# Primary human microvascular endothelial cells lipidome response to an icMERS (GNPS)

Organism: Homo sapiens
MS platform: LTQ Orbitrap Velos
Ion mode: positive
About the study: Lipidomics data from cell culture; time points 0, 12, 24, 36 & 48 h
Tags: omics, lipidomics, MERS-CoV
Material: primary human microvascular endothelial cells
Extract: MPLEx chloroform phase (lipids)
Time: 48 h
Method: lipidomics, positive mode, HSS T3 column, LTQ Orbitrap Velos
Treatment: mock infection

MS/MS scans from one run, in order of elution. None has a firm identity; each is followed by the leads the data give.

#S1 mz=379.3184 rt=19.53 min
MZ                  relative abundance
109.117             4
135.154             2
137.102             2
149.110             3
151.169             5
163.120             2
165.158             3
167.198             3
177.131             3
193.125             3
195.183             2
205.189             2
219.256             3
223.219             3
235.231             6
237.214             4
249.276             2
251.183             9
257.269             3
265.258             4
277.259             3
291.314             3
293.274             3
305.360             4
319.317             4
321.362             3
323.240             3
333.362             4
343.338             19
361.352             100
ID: The ion is C24H43O3+. A better scan would help confirm this. Much of the strong signal is not assigned to this ion.

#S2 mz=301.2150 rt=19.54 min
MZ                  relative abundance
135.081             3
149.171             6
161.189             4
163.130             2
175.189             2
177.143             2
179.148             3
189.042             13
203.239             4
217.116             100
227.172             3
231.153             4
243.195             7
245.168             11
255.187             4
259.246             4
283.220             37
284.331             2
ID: Best ion formula, uncertain: C20H29O2+. A better scan would help confirm this. Much of the strong signal is not assigned to this ion.

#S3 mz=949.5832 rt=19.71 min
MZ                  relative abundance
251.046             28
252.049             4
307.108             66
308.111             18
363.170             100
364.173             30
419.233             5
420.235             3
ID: Best ion formula, uncertain: C56H87O8P2+.
Ranked candidates for C28H43O4P [2M+H]+: 0.30 bis(2,4-ditert-butylphenyl) hydrogen phosphate, CC(C)(C)c1ccc(OP(=O)(O)Oc2ccc(C(C)(C)C)cc2C(C)(C)C)c(C(C)(C)C)c1; 0.70 other
Peaks: 251.046 C12H12O4P+; 307.108 C16H20O4P+; 363.170 C20H28O4P+; 419.233 C24H36O4P+
